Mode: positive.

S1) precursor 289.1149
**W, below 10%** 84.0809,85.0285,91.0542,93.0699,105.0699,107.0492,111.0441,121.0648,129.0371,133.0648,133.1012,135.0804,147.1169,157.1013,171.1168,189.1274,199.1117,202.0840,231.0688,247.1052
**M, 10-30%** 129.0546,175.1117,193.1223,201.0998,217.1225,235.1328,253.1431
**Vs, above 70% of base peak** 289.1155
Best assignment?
Mass differences fit C2H2O to 247.1052. Low-mass fragments fit 135.0804 C9H11O+, 133.1012 C10H13+, 129.0546 C6H9O3+, 121.0648 C8H9O+, 111.0441 C6H7O2+, 107.0492 C7H7O+, 105.0699 C8H9+, 93.0699 C7H9+, 91.0542 C7H7+, 85.0285 C4H5O2+, 84.0809 C5H10N+. Commonly read as 91.0542 (benzyl or tropylium), 84.0809 (lysine or pipecolate immonium), though other structures fit. RT 2.5 min.

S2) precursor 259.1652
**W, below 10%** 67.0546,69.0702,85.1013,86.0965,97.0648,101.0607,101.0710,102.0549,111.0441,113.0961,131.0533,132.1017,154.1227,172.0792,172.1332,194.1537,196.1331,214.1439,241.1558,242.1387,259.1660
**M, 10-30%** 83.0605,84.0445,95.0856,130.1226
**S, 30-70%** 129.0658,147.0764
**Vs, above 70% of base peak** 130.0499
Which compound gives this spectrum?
[M+H]+ of C12H22N2O4; a weak lead is 4-methylhexanoylglutamine, CCC(C)CCC(=O)NC(CCC(N)=O)C(=O)O or something close to it. Class: Carboxylic acids and derivatives. Estimated probability 0.53. RT 2.5 min.
Annotated peaks: 259.1660 C12H23N2O4+ (precursor); 147.0764 C5H11N2O3+; 130.1226 C7H16NO+; 130.0499 C5H8NO3+; 129.0658 C5H9N2O2+; 101.0710 C4H9N2O+; 95.0856 C7H11+; 86.0965 C5H12N+; 84.0445 C4H6NO+; 83.0605 C4H7N2+
Ranked candidates for C12H22N2O4 [M+H]+: Gln-C7:0, CCCCCCC(=O)NC(CCC(N)=O)C(=O)O: 30%; 4-methylhexanoylglutamine, CCC(C)CCC(=O)NC(CCC(N)=O)C(=O)O: 14%; CC(C)CCCC(=O)NC(CCC(N)=O)C(=O)O (in silico): 4%; other: 52%

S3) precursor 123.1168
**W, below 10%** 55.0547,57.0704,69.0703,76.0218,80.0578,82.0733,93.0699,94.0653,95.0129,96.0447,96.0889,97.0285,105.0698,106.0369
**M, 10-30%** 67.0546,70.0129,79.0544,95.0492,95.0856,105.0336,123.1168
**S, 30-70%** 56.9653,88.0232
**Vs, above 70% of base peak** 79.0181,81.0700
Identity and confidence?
Tentative composition C9H15+. Much of the strong signal is not assigned to this ion. RT 2.5 min.

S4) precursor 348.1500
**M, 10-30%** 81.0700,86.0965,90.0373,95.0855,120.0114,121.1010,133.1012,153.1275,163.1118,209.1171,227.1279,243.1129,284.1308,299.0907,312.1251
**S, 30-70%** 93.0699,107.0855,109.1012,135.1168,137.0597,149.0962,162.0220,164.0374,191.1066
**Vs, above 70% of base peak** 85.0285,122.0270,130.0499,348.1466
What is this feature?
Low-mass fragments fit 135.1168 C10H15+, 133.1012 C10H13+, 130.0499 C5H8NO3+, 121.1010 C9H13+, 109.1012 C8H13+, 107.0855 C8H11+, 95.0855 C7H11+, 93.0699 C7H9+, 86.0965 C5H12N+, 85.0285 C4H5O2+, 81.0700 C6H9+. Commonly read as 86.0965 (leucine or isoleucine immonium), though other structures fit. RT 2.5 min.

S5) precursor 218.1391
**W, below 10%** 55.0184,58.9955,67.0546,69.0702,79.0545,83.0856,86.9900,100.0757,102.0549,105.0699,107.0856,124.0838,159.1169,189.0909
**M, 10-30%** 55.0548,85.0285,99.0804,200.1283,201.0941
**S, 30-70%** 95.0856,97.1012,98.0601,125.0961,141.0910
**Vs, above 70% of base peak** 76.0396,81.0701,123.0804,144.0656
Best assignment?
Composition C10H20NO4+; not identified further. Class: Carboxylic acids and derivatives. A better scan would help confirm this. Estimated probability 0.94. RT 2.5 min.
Annotated peaks: 200.1283 C10H18NO3+ (loss of H2O); 144.0656 C6H10NO3+ (loss of C4H10O); 141.0910 C8H13O2+ (loss of C2H7NO2); 125.0961 C8H13O+ (loss of C2H7NO3); 123.0804 C8H11O+ (loss of C2H9NO3); 107.0856 C8H11+; 105.0699 C8H9+; 102.0549 C4H8NO2+; 100.0757 C5H10NO+; 99.0804 C6H11O+; 98.0601 C5H8NO+; 97.1012 C7H13+; 95.0856 C7H11+; 85.0285 C4H5O2+; 83.0856 C6H11+; 81.0701 C6H9+; 79.0545 C6H7+; 76.0396 C2H6NO2+; 69.0702 C5H9+; 67.0546 C5H7+; 55.0548 C4H7+; 55.0184 C3H3O+

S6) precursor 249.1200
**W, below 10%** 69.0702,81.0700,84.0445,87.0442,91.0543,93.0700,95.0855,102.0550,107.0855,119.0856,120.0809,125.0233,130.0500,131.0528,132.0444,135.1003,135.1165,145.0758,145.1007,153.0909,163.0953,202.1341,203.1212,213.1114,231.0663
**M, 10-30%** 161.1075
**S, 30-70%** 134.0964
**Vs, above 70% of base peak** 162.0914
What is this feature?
Low-mass fragments fit 134.0964 C9H12N+. RT 2.5 min.

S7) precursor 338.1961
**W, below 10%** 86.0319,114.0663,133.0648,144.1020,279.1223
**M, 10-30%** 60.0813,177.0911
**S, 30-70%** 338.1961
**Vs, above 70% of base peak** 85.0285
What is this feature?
C18H28NO5+; most likely C18H27NO5 as [M+H]+. No structure assigned. Class: Fatty Acyls. Estimated probability 0.84. RT 2.5 min.
Annotated peaks: 338.1961 C18H28NO5+ (precursor); 279.1223 C15H19O5+ (loss of C3H9N); 177.0911 C11H13O2+; 133.0648 C9H9O+; 85.0285 C4H5O2+; 60.0813 C3H10N+

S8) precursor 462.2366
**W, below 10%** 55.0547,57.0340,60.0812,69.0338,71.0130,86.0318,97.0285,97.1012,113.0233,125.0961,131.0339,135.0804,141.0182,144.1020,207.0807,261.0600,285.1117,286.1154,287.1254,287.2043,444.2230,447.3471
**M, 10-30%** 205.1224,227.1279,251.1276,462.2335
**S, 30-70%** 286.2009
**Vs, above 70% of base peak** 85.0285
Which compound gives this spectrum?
Candidate ion formulas, none certain: C25H33N3NaO4+ 0.11. Low-mass fragments fit 97.1012 C7H13+, 85.0285 C4H5O2+, 60.0812 C3H10N+. Commonly read as 85.0285 (the acylcarnitine marker), though other structures fit. RT 2.5 min.

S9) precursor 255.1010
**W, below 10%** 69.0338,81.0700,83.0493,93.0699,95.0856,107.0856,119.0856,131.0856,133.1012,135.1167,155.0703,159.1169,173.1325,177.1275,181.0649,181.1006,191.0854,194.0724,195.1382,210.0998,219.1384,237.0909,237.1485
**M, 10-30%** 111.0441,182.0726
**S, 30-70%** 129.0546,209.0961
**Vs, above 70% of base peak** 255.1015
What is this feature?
C16H15O3+; most likely C16H14O3 as [M+H]+. No structure assigned. Estimated probability 0.82. RT 2.5 min.
Annotated peaks: 255.1015 C16H15O3+ (precursor); 237.0909 C16H13O2+ (loss of H2O); 209.0961 C15H13O+ (loss of CH2O2); 194.0724 C14H10O+•; 191.0854 C15H11+ (loss of CH2O2 + H2O); 182.0726 C13H10O+•; 181.1006 C14H13+ (loss of C2H2O3); 181.0649 C13H9O+ (loss of C3H6O2); 155.0703 C8H11O3+; 131.0856 C10H11+; 129.0546 C6H9O3+; 119.0856 C9H11+; 111.0441 C6H7O2+; 107.0856 C8H11+; 93.0699 C7H9+; 83.0493 C5H7O+; 81.0700 C6H9+; 69.0338 C4H5O+
Ranked candidates for C16H14O3 [M+H]+: 2-(9H-xanthen-2-yl)propanoic acid, CC(C(=O)O)c1ccc2c(c1)Cc1ccccc1O2: 45%; 2-(7-hydroxy-9H-fluoren-2-yl)propanoic acid, CC(C(=O)O)c1ccc2c(c1)Cc1cc(O)ccc1-2: 9%; 2-(6H-benzo[c]chromen-4-yl)propanoic acid, CC(C(=O)O)c1cccc2c1OCc1ccccc1-2: 6%; 2-(9H-xanthen-1-yl)propanoic acid, CC(C(=O)O)c1cccc2c1Cc1ccccc1O2: 4%; 2-(8-methyldibenzofuran-3-yl)propanoic acid, Cc1ccc2oc3cc(C(C)C(=O)O)ccc3c2c1: 3%; other: 33%

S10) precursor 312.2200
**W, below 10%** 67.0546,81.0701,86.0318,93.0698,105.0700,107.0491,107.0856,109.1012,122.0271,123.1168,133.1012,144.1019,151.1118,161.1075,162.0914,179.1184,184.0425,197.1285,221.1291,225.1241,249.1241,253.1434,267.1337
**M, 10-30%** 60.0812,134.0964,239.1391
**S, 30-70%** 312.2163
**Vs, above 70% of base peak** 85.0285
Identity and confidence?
Low-mass fragments fit 134.0964 C9H12N+, 109.1012 C8H13+, 85.0285 C4H5O2+, 60.0812 C3H10N+. Commonly read as 85.0285 (the acylcarnitine marker), though other structures fit. RT 2.6 min.

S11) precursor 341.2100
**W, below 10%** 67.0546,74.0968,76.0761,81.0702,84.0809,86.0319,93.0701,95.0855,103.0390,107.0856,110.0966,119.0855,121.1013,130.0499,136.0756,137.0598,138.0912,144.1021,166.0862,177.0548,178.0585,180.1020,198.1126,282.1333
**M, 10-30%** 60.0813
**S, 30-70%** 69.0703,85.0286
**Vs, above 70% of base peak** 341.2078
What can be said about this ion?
Low-mass fragments fit 103.0390 C4H7O3+, 85.0286 C4H5O2+, 69.0703 C5H9+, 60.0813 C3H10N+. Commonly read as 85.0286 (the acylcarnitine marker), though other structures fit. RT 2.6 min.

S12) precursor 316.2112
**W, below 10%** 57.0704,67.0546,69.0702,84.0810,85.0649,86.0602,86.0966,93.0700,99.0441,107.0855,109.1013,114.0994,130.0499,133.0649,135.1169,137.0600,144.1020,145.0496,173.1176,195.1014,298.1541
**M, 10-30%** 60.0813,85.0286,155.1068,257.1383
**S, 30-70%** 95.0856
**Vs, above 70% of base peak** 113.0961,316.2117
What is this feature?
C16H30NO5+; most likely C16H29NO5 as [M+H]+. No structure assigned. Estimated probability 0.88. RT 2.6 min.
Annotated peaks: 316.2117 C16H30NO5+ (precursor); 257.1383 C13H21O5+ (loss of C3H9N); 173.1176 C9H17O3+; 155.1068 C9H15O2+; 145.0496 C6H9O4+; 144.1020 C7H14NO2+; 113.0961 C7H13O+; 99.0441 C5H7O2+; 95.0856 C7H11+; 85.0649 C5H9O+; 85.0286 C4H5O2+; 69.0702 C5H9+; 60.0813 C3H10N+

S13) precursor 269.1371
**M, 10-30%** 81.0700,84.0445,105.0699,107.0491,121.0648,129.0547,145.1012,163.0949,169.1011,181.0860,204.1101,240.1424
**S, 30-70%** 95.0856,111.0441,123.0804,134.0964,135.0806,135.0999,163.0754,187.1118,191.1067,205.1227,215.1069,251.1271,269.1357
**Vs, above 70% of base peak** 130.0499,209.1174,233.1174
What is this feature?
Tentative composition C14H21O5+. A better scan would help confirm this. Estimated probability 0.76. RT 2.6 min.
Annotated peaks: 269.1357 C14H21O5+ (precursor); 251.1271 C14H19O4+ (loss of H2O); 233.1174 C14H17O3+ (loss of 2 H2O); 215.1069 C14H15O2+ (loss of 3 H2O); 209.1174 C12H17O3+ (loss of C2H4O2); 205.1227 C13H17O2+ (loss of CH2O2 + H2O); 191.1067 C12H15O2+ (loss of C2H6O3); 187.1118 C13H15O+ (loss of CH6O4); 181.0860 C10H13O3+ (loss of C4H8O2); 169.1011 C13H13+; 163.0754 C10H11O2+; 145.1012 C11H13+; 135.0806 C9H11O+; 129.0547 C6H9O3+; 123.0804 C8H11O+; 121.0648 C8H9O+; 111.0441 C6H7O2+; 107.0491 C7H7O+; 105.0699 C8H9+; 95.0856 C7H11+; 81.0700 C6H9+

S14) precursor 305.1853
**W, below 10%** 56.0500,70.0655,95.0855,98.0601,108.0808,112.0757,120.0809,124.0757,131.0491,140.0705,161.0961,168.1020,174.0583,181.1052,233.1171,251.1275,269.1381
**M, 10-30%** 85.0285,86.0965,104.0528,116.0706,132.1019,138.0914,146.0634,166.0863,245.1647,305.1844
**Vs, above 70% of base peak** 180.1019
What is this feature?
Composition C17H25N2O3+; not identified further. A better scan would help confirm this. Estimated probability 0.94. RT 2.6 min.
Annotated peaks: 305.1844 C17H25N2O3+ (precursor); 245.1647 C15H21N2O+ (loss of C2H4O2); 233.1171 C14H17O3+ (loss of C3H8N2); 180.1019 C10H14NO2+; 168.1020 C9H14NO2+; 166.0863 C9H12NO2+; 140.0705 C7H10NO2+; 138.0914 C8H12NO+; 132.1019 C6H14NO2+; 124.0757 C7H10NO+; 120.0809 C8H10N+; 116.0706 C5H10NO2+; 112.0757 C6H10NO+; 108.0808 C7H10N+; 98.0601 C5H8NO+; 95.0855 C7H11+; 86.0965 C5H12N+; 85.0285 C4H5O2+; 70.0655 C4H8N+

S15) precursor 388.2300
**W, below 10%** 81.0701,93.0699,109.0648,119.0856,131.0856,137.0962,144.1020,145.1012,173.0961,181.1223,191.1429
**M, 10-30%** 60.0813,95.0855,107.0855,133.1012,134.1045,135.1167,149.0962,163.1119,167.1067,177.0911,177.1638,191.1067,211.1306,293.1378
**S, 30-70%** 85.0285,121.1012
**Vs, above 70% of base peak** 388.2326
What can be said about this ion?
Candidate ion formulas, none certain: C17H35NNaO7+ 0.23. Low-mass fragments fit 163.1119 C11H15O+, 149.0962 C10H13O+, 145.1012 C11H13+, 144.1020 C7H14NO2+, 137.0962 C9H13O+, 135.1167 C10H15+, 133.1012 C10H13+, 131.0856 C10H11+, 121.1012 C9H13+, 119.0856 C9H11+, 109.0648 C7H9O+, 107.0855 C8H11+, 95.0855 C7H11+, 93.0699 C7H9+, 85.0285 C4H5O2+, 81.0701 C6H9+, 60.0813 C3H10N+. Commonly read as 85.0285 (the acylcarnitine marker), though other structures fit. RT 2.6 min.

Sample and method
Sample origin: Homo sapiens
MS platform: Q Exactive
Clinical group: healthy
Method: C18 positive ESI, Q Exactive
Extract: methanol
Material: urine
Dataset: Amerindians UrbanizationGradient
Repository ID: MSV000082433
